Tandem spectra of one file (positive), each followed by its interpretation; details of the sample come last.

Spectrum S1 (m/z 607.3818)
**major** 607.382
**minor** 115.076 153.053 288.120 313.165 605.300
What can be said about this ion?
The ion is C32H56NaO9+. Another ion of the same compound would help confirm this. Elutes at 7.7 min.

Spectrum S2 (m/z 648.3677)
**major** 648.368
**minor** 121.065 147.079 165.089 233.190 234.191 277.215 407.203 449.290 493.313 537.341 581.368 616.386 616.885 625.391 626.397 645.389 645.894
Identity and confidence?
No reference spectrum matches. Formula: undetermined. By mass alone: 121.065 C8H9O+. Elutes at 8.9 min.

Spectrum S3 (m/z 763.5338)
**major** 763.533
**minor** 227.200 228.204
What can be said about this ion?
Tentatively CCCCCCCCCCCC(=O)OCCOCCOCCOCCOCCOCCOCCOCCOc1ccc(CCCCCCCC)cc1 or a related isomer (C42H76O10, [M+Na]+). Another ion of the same compound would help confirm this. Elutes at 9.5 min.
Peak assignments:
227.200 = C14H27O2+
763.533 = C42H76NaO10+ precursor

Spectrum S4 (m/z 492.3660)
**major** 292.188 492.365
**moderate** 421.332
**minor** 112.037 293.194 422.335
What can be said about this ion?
C27H51NNaO5+; most likely C27H51NO5 as [M+Na]+. No structure assigned. Class: Carboxylic acids and derivatives. This scan alone may not settle the call. Elutes at 8.5 min.
Peak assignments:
112.037 = C3H7NNaO2+
292.188 = C15H27NNaO3+
492.365 = C27H51NNaO5+ precursor

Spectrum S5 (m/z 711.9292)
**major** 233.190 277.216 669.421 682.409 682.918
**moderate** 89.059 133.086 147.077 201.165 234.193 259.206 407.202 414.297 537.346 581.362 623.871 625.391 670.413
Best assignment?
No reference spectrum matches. Formula: undetermined. By mass alone: 133.086 C6H13O3+, 89.059 C4H9O2+. Possible markers: 133.086 (polyethylene glycol unit), 89.059 (polyethylene glycol unit). Elutes at 8.9 min.

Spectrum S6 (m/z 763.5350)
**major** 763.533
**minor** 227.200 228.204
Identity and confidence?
Tentatively CCCCCCCCCCCC(=O)OCCOCCOCCOCCOCCOCCOCCOCCOc1ccc(CCCCCCCC)cc1 or a related isomer (C42H76O10, [M+Na]+). Another ion of the same compound would help confirm this. Elutes at 9.5 min.
Peak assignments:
227.200 = C14H27O2+
763.533 = C42H76NaO10+ precursor

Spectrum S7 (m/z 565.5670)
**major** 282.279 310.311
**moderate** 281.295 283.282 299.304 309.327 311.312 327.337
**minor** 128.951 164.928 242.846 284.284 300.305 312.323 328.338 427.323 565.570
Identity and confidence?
Tentative composition C36H73N2O2+. The call may need more than this one scan. Elutes at 9.3 min.

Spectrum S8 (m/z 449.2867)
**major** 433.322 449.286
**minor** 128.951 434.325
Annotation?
Tentative composition C24H42NaO6+. Another ion of the same compound would help confirm this. Elutes at 7.9 min.

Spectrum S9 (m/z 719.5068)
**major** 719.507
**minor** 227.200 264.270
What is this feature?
The ion is C40H72NaO9+. Another ion of the same compound would help confirm this. Elutes at 9.5 min.

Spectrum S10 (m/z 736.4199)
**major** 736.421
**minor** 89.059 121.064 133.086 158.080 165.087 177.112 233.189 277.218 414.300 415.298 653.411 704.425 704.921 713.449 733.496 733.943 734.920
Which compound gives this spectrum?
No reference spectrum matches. Formula: undetermined. By mass alone: 158.080 C7H12NO3+, 133.086 C6H13O3+, 89.059 C4H9O2+. Possible markers: 133.086 (polyethylene glycol unit), 89.059 (polyethylene glycol unit). Elutes at 8.9 min.

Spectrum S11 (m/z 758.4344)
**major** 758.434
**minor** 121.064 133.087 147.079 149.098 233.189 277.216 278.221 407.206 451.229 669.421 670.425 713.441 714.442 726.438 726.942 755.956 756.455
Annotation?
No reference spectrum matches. Formula: undetermined. Losses from the precursor: CO2 to 714.442. Elutes at 8.8 min.

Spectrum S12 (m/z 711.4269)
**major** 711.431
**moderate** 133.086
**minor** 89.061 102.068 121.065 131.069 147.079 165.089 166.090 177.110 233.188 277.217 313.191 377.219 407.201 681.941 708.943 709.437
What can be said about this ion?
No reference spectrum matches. Formula: undetermined. By mass alone: 133.086 C6H13O3+, 121.065 C8H9O+. Possible markers: 133.086 (polyethylene glycol unit). Elutes at 8.8 min.

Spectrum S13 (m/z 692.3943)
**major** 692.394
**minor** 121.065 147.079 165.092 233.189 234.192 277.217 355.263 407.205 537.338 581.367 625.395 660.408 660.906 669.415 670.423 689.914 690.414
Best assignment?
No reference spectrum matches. Formula: undetermined. Elutes at 8.9 min.

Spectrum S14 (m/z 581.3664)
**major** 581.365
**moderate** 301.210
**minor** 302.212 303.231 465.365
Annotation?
Tentative composition C30H54NaO9+. Another ion of the same compound would help confirm this. Elutes at 8.2 min.

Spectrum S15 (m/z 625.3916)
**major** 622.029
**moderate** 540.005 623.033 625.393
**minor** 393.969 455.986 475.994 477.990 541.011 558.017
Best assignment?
The ion is C32H58NaO10+. Another ion of the same compound would help confirm this. Some main peaks are unassigned, so the spectrum may be mixed. Elutes at 9.2 min.

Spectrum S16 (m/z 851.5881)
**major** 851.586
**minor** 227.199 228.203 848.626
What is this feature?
Tentatively CCCCCCCCCCCC(=O)OCCOCCOCCOCCOCCOCCOCCOCCOCCOCCOc1ccc(CCCCCCCC)cc1 or a related isomer (C46H84O12, [M+Na]+). Another ion of the same compound would help confirm this. Elutes at 9.4 min.
Peak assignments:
227.199 = C14H27O2+
851.586 = C46H84NaO12+ precursor

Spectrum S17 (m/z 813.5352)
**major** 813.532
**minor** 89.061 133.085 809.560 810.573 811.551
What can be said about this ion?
Tentative composition C42H78NaO13+. Another ion of the same compound would help confirm this. Elutes at 7.7 min.

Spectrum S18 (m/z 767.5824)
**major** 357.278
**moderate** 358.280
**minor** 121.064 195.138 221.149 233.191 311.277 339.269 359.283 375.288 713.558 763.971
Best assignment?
Tentative composition C48H79O7+. Another ion of the same compound would help confirm this. Elutes at 8.8 min.
Peak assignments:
357.278 = C24H37O2+

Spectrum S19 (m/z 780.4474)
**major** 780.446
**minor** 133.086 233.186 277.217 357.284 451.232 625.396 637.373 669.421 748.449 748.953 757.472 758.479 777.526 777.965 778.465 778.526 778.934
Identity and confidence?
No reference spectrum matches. Formula: undetermined. By mass alone: 133.086 C6H13O3+. Possible markers: 133.086 (polyethylene glycol unit). Elutes at 8.8 min.

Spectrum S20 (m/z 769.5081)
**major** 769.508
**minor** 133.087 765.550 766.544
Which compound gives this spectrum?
Tentative composition C40H74NaO12+. Another ion of the same compound would help confirm this. Elutes at 7.7 min.

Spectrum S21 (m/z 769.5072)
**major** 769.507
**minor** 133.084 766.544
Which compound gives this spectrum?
The ion is C40H74NaO12+. Another ion of the same compound would help confirm this. Elutes at 7.7 min.

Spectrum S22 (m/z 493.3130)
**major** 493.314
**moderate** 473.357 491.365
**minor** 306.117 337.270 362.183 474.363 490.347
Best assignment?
The ion is C26H46NaO7+. Another ion of the same compound would help confirm this. Elutes at 8.4 min.

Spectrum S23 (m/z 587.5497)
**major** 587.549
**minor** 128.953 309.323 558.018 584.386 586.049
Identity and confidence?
The ion is C36H72N2NaO2+. Another ion of the same compound would help confirm this. Elutes at 9.3 min.

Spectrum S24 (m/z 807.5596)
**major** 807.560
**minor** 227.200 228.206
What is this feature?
Tentatively CCCCCCCCCCCC(=O)OCCOCCOCCOCCOCCOCCOCCOCCOCCOc1ccc(CCCCCCCC)cc1 or a related isomer (C44H80O11, [M+Na]+). Another ion of the same compound would help confirm this. Elutes at 9.4 min.
Peak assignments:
227.200 = C14H27O2+
807.560 = C44H80NaO11+ precursor

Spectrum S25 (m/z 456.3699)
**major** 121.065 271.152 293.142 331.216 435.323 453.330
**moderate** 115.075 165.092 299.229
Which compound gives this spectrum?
The ion is C26H50NO5+. This scan alone may not settle the call. Elutes at 7.8 min.

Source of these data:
Source: Homo sapiens
Instrument: maXis
Preparation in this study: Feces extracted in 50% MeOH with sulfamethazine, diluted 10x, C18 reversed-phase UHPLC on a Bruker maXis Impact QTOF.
This injection: method: C18 RP-UHPLC, Bruker maXis Impact; clinical group: HIV infection with opioid and methamphetamine addiction; material: feces; extract: 50% methanol; treatment: with buffer
Project: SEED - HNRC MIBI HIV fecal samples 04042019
